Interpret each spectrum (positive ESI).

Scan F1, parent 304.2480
strong (>30%): 69.070 [C5H9+] 111.117 [C8H15+] 226.893
medium (5-30%): 55.054 [C4H7+] 113.060 [C6H9O2+] 180.888 197.891 198.899 199.169 [C12H23O2+] 208.883 215.901 253.880 280.866
weak (<5%): 50.926 71.049 83.085 [C6H11+] 160.915 207.838 209.091 248.876 256.938
Interpretation: [M+NH4]+ of C16H30O4, probably 2,2,4-Trimethyl-1,3-pentadienol diisobutyrate, CC(C)C(=O)OCC(C)(C)C(OC(=O)C(C)C)C(C)C. Class: Carboxylic acids and derivatives. Confidence 0.72. RT = 1.9 min.
Ranked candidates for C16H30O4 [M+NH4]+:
- 2,2,4-Trimethyl-1,3-pentadienol diisobutyrate, CC(C)C(=O)OCC(C)(C)C(OC(=O)C(C)C)C(C)C (72%)
- (3-butanoyloxy-2,2,4-trimethylpentyl) butanoate, CCCC(=O)OCC(C)(C)C(OC(=O)CCC)C(C)C (10%)
- 2,4,4-trimethylpentane-1,3-diyl bis(2-methylpropanoate), CC(C)C(=O)OCC(C)C(OC(=O)C(C)C)C(C)(C)C (5%)
- none of these (13%)

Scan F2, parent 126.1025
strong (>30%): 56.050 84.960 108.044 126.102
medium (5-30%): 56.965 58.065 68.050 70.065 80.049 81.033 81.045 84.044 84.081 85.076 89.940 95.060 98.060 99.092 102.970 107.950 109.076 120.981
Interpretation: Likely formula C6H11N3 ([M+H]+, ion C6H12N3+). RT = 2.0 min

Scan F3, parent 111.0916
strong (>30%): 111.092 [C6H11N2+ precursor]
medium (5-30%): 55.054 [C4H7+ loss of C2H4N2] 56.050 [C3H6N+ loss of C3H5N] 68.050 [C4H6N+ loss of C2H5N] 69.070 [C5H9+ loss of CH2N2] 70.065 [C4H8N+ loss of C2H3N] 83.060 [C4H7N2+ loss of C2H4] 84.081 [C5H10N+ loss of HCN] 88.004 93.045 94.029 97.010
weak (<5%): 55.018 58.065 [C3H8N+ loss of C3H3N] 69.045 [C3H5N2+ loss of C3H6] 70.029 83.049 83.068 88.023 94.065 [C6H8N+ loss of NH3] 96.068 106.015
Interpretation: Ion formula C6H11N2+; adduct and structure open. Confidence 1.00. RT = 2.0 min

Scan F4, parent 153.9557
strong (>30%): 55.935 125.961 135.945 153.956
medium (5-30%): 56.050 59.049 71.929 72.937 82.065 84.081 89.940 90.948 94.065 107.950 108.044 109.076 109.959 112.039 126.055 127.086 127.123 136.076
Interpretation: Reads as inorganic or metal-containing ion. Confidence 0.80. RT = 2.2 min

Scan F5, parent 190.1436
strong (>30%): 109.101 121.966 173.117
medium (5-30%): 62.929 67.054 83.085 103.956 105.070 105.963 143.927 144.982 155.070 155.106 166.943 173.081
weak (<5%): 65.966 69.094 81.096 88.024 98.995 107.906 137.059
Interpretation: Likely formula C9H16O3 ([M+NH4]+, ion C9H20NO3+). Much of the strong signal is not assigned to this ion. RT = 2.3 min

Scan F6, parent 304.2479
strong (>30%): 69.070 [C5H9+] 111.117 [C8H15+] 226.893
medium (5-30%): 55.054 [C4H7+] 83.086 [C6H11+] 91.054 [C7H7+] 113.060 [C6H9O2+] 180.888 197.890 198.898 199.169 [C12H23O2+] 208.883 215.901 253.881 280.867 298.877
weak (<5%): 64.945 122.013
Interpretation: [M+NH4]+ of C16H30O4, probably 2,2,4-Trimethyl-1,3-pentadienol diisobutyrate, CC(C)C(=O)OCC(C)(C)C(OC(=O)C(C)C)C(C)C. Class: Carboxylic acids and derivatives. Confidence 0.71. RT = 2.6 min.
Ranked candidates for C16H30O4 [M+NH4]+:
- 2,2,4-Trimethyl-1,3-pentadienol diisobutyrate, CC(C)C(=O)OCC(C)(C)C(OC(=O)C(C)C)C(C)C (71%)
- (3-butanoyloxy-2,2,4-trimethylpentyl) butanoate, CCCC(=O)OCC(C)(C)C(OC(=O)CCC)C(C)C (10%)
- 2,4,4-trimethylpentane-1,3-diyl bis(2-methylpropanoate), CC(C)C(=O)OCC(C)C(OC(=O)C(C)C)C(C)(C)C (5%)
- none of these (14%)

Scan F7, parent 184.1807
strong (>30%): 72.081 [C4H10N+] 96.081 [C6H10N+ loss of C4H12N2] 98.096 [C6H12N+ loss of C4H10N2] 113.107 [C6H13N2+ loss of C4H9N] 116.972 117.980 141.139 [C8H17N2+ loss of C2H5N] 184.181 [C10H22N3+ precursor]
medium (5-30%): 58.943 70.065 [C4H8N+] 74.937 113.964 114.956 114.965 115.964 132.967 132.976 133.974 139.123 [C8H15N2+ loss of C2H7N] 139.988 142.050 161.970
Interpretation: Likely formula C10H21N3 ([M+H]+, ion C10H22N3+). Confidence 0.75. RT = 3.2 min

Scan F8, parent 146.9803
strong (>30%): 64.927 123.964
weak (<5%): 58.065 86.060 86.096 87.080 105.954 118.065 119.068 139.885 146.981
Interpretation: Reads as inorganic or metal-containing ion. Confidence 0.80. RT = 3.2 min

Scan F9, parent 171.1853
strong (>30%): 100.112 [C6H14N+ loss of C4H9N] 148.977
medium (5-30%): 55.054 [C4H7+] 72.044 72.081 [C4H10N+ loss of C6H13N] 83.085 [C6H11+ loss of C4H12N2] 89.071 89.940 107.951 125.961
weak (<5%): 71.929 72.937 79.054 86.096 107.085 111.081 111.092 113.107 [C6H13N2+ loss of C4H10] 125.096 130.966 142.147 171.186 [C10H23N2+ precursor]
Interpretation: Likely formula C10H22N2 ([M+H]+, ion C10H23N2+). Confidence 0.82. RT = 3.3 min

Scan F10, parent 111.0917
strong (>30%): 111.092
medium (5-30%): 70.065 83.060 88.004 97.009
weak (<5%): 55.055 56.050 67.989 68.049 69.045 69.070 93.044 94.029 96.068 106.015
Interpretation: Ion formula C6H11N2+; adduct and structure open. RT = 3.3 min

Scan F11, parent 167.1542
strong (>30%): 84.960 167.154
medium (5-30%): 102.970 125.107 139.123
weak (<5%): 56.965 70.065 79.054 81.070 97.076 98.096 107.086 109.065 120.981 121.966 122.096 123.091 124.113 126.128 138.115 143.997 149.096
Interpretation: Best ion formula, uncertain: C10H19N2+. RT = 3.5 min

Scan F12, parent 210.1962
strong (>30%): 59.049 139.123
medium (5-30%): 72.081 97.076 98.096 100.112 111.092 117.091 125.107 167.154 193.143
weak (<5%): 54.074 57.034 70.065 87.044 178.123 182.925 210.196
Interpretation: Best ion formula, uncertain: C12H24N3+. Much of the strong signal is not assigned to this ion. RT = 3.7 min

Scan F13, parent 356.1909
strong (>30%): 99.044 [C5H7O2+]
medium (5-30%): 55.018 [C3H3O+] 73.028 [C3H5O2+] 117.054 [C5H9O3+] 249.132 [C11H21O6+]
weak (<5%): 161.080 321.154
Interpretation: Tentatively O=C(O)CCOCCOCCOCCOCCOCCC(=O)O (C14H26O9, [M+NH4]+). Confidence 0.51. RT = 3.9 min.
Ranked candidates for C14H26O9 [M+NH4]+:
- O=C(O)CCOCCOCCOCCOCCOCCC(=O)O (51%)
- none of these (49%)

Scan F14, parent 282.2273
strong (>30%): 59.049 [C3H7O+] 103.075 [C5H11O2+] 237.170 [C11H25O5+ loss of C2H7N]
medium (5-30%): 74.096 94.014 117.091 [C6H13O2+] 121.086 [C5H13O3+] 156.150 161.117 161.147 282.224
weak (<5%): 100.035
Interpretation: Best ion formula, uncertain: C13H32NO5+. Class: Organooxygen compounds. Confidence 0.70. RT = 4.1 min

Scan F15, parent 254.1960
strong (>30%): 59.049 [C3H7O+] 103.075 [C5H11O2+] 237.169 [C11H25O5+ loss of NH3]
medium (5-30%): 117.909
Interpretation: Best ion formula, uncertain: C11H28NO5+. Confidence 0.89. RT = 4.1 min

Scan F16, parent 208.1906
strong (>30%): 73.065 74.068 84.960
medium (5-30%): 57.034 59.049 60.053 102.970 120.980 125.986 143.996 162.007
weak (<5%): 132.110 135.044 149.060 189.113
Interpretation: Best ion formula, uncertain: C10H26NO3+. This spectrum alone may not be enough to confirm it. Much of the strong signal is not assigned to this ion. RT = 4.5 min

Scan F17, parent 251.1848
strong (>30%): 59.049 [C3H7O+]
medium (5-30%): 57.034 [C3H5O+] 89.060 [C4H9O2+] 101.060 [C5H9O2+] 117.091 [C6H13O2+]
weak (<5%): 73.065 85.065 102.063 107.070 111.080 154.198 169.122 175.133
Interpretation: Tentatively Tetrapropylene glycol, CC(O)COC(C)COC(C)COC(C)CO or a related isomer (C12H26O5, [M+H]+). Class: Organooxygen compounds. Confidence 0.51. RT = 4.7 min.
Ranked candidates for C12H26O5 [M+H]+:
- Tetrapropylene glycol, CC(O)COC(C)COC(C)COC(C)CO (32%)
- CC(O)COCC(C)OC(C)COCC(C)O (7%)
- 1-[2-[2-(2-hydroxypropoxy)propoxy]propoxy]propan-2-ol, CC(O)COCC(C)OCC(C)OCC(C)O (6%)
- 3-[3-[3-(3-hydroxypropoxy)propoxy]propoxy]propan-1-ol, OCCCOCCCOCCCOCCCO (4%)
- none of these (51%)

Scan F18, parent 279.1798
strong (>30%): 87.044 [C4H7O2+] 101.060 [C5H9O2+] 149.023
medium (5-30%): 57.070 [C4H9+] 59.049 [C3H7O+]
weak (<5%): 121.029 197.823 203.233 275.776
Interpretation: Likely formula C13H26O6 ([M+H]+, ion C13H27O6+). Confidence 0.77. RT = 5.0 min.
Ranked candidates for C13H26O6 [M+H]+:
- CC(O)COC(C)COC(C)COC(C)COC=O (in silico) (11%)
- CC(COC(C)COC(C)COC(C)CO)OC=O (in silico) (3%)
- none of these (86%)

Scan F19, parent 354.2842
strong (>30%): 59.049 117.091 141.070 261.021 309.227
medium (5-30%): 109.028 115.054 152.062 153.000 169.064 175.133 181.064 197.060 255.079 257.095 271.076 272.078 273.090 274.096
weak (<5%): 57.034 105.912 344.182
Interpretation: Best ion formula, uncertain: C17H40NO6+. This spectrum alone may not be enough to confirm it. RT = 5.0 min

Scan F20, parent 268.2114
strong (>30%): 89.060 [C4H9O2+ (piece *CCOCCO)] 251.185 [C12H27O5+ loss of NH3]
medium (5-30%): 55.054 [C4H7+] 57.070 [C4H9+ (piece *CCCC)] 59.049 [C3H7O+] 71.002 93.036 101.096 [C6H13O+ (piece *CCOCCCC)] 133.086 [C6H13O3+ (piece *CCOCCOCCO)] 145.122 [C8H17O2+ (piece *CCOCCOCCCC)] 177.112 195.123 [C8H19O5+ (piece *OCCOCCOCCOCCO)]
Interpretation: [M+NH4]+ of C12H26O5, probably Tetraethyleneglycol monobutyl ether, CCCCOCCOCCOCCOCCO. Confidence 0.90. RT = 5.0 min.
Ranked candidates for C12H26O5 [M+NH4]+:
- Tetraethyleneglycol monobutyl ether, CCCCOCCOCCOCCOCCO (90%)
- none of these (10%)

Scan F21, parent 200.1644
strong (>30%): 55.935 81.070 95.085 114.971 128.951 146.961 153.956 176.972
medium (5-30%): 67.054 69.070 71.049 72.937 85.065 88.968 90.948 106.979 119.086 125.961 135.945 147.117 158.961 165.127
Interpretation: Best ion formula, uncertain: C11H22NO2+. This spectrum alone may not be enough to confirm it. Much of the strong signal is not assigned to this ion. RT = 5.1 min

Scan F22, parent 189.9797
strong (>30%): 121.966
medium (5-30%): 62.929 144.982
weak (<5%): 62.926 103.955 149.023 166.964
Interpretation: Reads as inorganic or metal-containing ion. Confidence 0.80. RT = 5.2 min

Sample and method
MS platform: Q Exactive
Run type: blank
Study: BAAT knockout mouse metabolome
MassIVE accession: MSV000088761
